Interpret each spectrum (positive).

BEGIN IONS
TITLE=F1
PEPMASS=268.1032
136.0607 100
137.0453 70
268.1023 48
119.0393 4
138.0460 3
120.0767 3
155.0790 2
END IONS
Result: Tentatively Adenosine, Nc1ncnc2c1ncn2C1OC(CO)C(O)C1O (C10H13N5O4, [M+H]+). Retention time: 0.7 min.
Candidates for C10H13N5O4 [M+H]+, with the chance of each: 0.58 Adenosine, Nc1ncnc2c1ncn2C1OC(CO)C(O)C1O | 0.03 NC1(n2cnc3c(=O)[nH]cnc32)OC(CO)CC1O | 0.03 Nc1nncc2c1ncn2C1OC(CO)C(O)C1O | 0.03 2-(6-aminopurin-9-yl)-5-methoxyoxolane-3,4-diol, COC1OC(n2cnc3c(N)ncnc32)C(O)C1O | 0.33 something else
Peaks: m/z 136.0607 C5H6N5+ | m/z 137.0453 C5H5N4O+ | m/z 268.1023 precursor

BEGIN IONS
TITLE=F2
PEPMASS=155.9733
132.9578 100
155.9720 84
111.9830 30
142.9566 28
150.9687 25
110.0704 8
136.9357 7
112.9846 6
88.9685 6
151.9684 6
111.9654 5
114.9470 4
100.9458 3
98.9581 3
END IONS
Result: Likely inorganic or metal-containing ion. Retention time: 0.7 min.

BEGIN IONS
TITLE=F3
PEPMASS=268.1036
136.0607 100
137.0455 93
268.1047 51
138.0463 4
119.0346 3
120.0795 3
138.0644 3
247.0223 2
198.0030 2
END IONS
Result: [M+H]+ of C10H13N5O4, probably Adenosine, Nc1ncnc2c1ncn2C1OC(CO)C(O)C1O. Retention time: 0.7 min.
Candidates for C10H13N5O4 [M+H]+, with the chance of each: 0.80 Adenosine, Nc1ncnc2c1ncn2C1OC(CO)C(O)C1O | 0.20 something else
Peaks: m/z 136.0607 C5H6N5+ protonated adenine | m/z 137.0455 C5H5N4O+ | m/z 268.1047 precursor

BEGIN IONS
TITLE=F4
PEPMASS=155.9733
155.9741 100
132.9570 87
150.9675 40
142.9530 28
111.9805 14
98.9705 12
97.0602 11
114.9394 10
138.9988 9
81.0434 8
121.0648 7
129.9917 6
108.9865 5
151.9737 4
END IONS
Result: Likely inorganic or metal-containing ion. Retention time: 0.7 min.

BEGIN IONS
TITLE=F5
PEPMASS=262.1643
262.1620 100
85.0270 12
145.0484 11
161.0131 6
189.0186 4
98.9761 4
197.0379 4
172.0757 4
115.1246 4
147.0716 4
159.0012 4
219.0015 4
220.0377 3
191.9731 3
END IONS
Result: Unassigned. Retention time: 0.8 min.

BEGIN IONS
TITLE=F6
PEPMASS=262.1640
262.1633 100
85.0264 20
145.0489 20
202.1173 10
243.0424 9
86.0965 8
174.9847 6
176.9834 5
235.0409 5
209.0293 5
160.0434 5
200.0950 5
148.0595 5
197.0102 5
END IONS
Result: Small ions: 86.0965 C5H12N+. Retention time: 0.8 min.

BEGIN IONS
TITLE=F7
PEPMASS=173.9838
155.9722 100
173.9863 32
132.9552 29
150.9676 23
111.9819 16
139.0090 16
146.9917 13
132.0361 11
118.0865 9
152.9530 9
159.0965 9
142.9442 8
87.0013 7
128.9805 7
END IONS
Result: Likely inorganic or metal-containing ion. Retention time: 0.8 min.

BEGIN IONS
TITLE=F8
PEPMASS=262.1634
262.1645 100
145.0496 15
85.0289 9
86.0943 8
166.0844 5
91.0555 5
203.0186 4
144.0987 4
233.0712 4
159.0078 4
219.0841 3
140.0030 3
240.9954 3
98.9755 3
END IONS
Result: Small ions: 85.0289 C4H5O2+. Retention time: 0.8 min.

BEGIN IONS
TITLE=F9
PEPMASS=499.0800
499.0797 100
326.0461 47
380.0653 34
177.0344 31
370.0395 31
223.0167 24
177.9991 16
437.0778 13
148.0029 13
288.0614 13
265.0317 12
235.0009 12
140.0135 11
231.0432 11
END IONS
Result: Losses from the precursor: C5H7NO3 to 370.0395. Retention time: 0.8 min.

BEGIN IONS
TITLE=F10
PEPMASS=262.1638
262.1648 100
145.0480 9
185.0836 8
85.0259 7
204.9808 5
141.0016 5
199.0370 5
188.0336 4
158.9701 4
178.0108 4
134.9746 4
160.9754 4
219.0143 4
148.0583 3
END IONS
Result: Best ion formula, uncertain: C12H24NO5+. A better scan would help confirm this. Retention time: 0.8 min.

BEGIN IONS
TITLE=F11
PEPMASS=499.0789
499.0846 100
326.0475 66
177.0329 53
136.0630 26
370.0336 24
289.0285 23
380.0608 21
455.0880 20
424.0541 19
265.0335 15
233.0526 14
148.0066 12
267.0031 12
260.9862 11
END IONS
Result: Losses from the precursor: CO2 to 455.0880, C5H7NO3 to 370.0336. Retention time: 0.8 min.

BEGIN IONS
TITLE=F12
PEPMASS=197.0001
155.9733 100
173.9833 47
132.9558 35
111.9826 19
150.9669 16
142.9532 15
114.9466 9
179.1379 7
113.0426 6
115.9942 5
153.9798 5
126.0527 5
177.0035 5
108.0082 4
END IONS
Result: Likely inorganic or metal-containing ion. Retention time: 0.8 min.

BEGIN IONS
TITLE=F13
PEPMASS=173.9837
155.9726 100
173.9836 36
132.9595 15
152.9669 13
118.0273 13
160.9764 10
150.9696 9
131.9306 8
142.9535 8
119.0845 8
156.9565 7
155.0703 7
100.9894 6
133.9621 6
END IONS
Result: Best ion formula, uncertain: C5H4NO4S+. A better scan would help confirm this. Retention time: 0.9 min.

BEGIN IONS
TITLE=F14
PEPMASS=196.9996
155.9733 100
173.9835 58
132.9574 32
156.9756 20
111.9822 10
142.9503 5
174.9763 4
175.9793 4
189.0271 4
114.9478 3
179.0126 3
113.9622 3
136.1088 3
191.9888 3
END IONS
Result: Likely inorganic or metal-containing ion. Retention time: 0.9 min.

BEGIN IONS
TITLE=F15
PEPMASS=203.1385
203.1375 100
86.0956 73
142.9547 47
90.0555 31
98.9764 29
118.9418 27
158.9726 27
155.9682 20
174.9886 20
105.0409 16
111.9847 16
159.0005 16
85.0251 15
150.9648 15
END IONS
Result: Best ion formula, uncertain: C9H19N2O3+. A better scan would help confirm this. Some main peaks are unassigned, so the spectrum may be mixed. Retention time: 0.9 min.

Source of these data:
Organism or sample type: Mus musculus
Mass spectrometer: maXis
Health: autism spectrum disorder model
Title: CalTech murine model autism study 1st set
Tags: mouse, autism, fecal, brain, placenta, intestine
